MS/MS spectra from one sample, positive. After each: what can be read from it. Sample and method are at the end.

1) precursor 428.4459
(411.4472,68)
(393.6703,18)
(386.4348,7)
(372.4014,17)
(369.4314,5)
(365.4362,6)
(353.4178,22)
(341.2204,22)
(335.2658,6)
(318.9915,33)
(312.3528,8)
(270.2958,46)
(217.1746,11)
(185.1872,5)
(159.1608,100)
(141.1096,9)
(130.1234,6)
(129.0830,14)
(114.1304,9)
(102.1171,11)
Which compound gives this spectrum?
Tentative composition C27H58NO2+. Retention 47.8 min.

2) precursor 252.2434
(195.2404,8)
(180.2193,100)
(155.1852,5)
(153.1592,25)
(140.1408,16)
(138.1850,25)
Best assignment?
The ion is C15H30N3+. A better scan would help confirm this. Much of the strong signal is not assigned to this ion. Retention 47.9 min.

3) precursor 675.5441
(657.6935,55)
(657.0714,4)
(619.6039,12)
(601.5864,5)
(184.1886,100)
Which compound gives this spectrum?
Tentative composition C37H76N2O6P+. Much of the strong signal is not assigned to this ion. Retention 47.9 min.

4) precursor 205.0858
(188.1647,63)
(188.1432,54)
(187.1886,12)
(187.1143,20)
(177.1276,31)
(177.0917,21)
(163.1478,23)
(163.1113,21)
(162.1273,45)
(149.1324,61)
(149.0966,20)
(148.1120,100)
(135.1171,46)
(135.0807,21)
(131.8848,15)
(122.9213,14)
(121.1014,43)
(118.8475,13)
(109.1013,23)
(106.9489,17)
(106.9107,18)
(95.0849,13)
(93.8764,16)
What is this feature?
Tentative composition C12H13O3+. The call may need more than this one scan. Retention 47.9 min.

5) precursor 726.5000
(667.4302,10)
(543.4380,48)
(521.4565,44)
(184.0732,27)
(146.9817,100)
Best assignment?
C38H74NNaO8P+; most likely C38H74NO8P as [M+Na]+. No structure assigned. Class: Glycerophospholipids. Retention 48.0 min.
Peak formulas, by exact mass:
  146.9817 C2H5NaO4P+
  667.4302 C35H65NaO8P+ (C3H9N lost)

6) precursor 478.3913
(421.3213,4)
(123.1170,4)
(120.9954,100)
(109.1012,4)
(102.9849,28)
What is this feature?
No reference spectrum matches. Tentative formulas, best first: C26H56NO4S+ (score 0.21, explains 87%). Retention 48.1 min.

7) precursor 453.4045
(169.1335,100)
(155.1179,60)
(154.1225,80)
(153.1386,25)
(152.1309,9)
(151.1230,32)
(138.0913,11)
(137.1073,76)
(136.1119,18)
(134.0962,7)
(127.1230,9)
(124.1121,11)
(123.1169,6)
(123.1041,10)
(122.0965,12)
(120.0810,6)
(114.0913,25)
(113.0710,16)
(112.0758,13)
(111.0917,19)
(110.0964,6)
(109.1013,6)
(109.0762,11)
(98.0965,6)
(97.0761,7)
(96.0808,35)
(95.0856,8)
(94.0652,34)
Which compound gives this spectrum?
C27H53N2O3+; most likely C27H52N2O3 as [M+H]+. No structure assigned. Class: Fatty Acyls. Retention 48.2 min.
Peak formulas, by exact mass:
  94.0652 C6H8N+
  95.0856 C7H11+
  96.0808 C6H10N+
  97.0761 C5H9N2+
  98.0965 C6H12N+
  109.0762 C6H9N2+
  109.1013 C8H13+
  110.0964 C7H12N+
  111.0917 C6H11N2+
  112.0758 C6H10NO+
  113.0710 C5H9N2O+
  114.0913 C6H12NO+
  120.0810 C8H10N+
  122.0965 C8H12N+
  123.1169 C9H15+
  124.1121 C8H14N+
  127.1230 C7H15N2+
  134.0962 C9H12N+
  136.1119 C9H14N+
  137.1073 C8H13N2+
  138.0913 C8H12NO+
  151.1230 C9H15N2+
  153.1386 C9H17N2+
  154.1225 C9H16NO+
  155.1179 C8H15N2O+
  169.1335 C9H17N2O+

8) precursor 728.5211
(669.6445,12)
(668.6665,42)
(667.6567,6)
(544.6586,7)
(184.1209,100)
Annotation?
Tentative composition C40H75NO8P+. A better scan would help confirm this. Much of the strong signal is not assigned to this ion. Retention 48.2 min.

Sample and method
Organism: Homo sapiens
MS platform: LTQ Orbitrap Velos
Method: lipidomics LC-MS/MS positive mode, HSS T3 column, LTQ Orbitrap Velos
Material: primary human airway epithelial cells
Time: 48 h
Treatment: mock infection
Data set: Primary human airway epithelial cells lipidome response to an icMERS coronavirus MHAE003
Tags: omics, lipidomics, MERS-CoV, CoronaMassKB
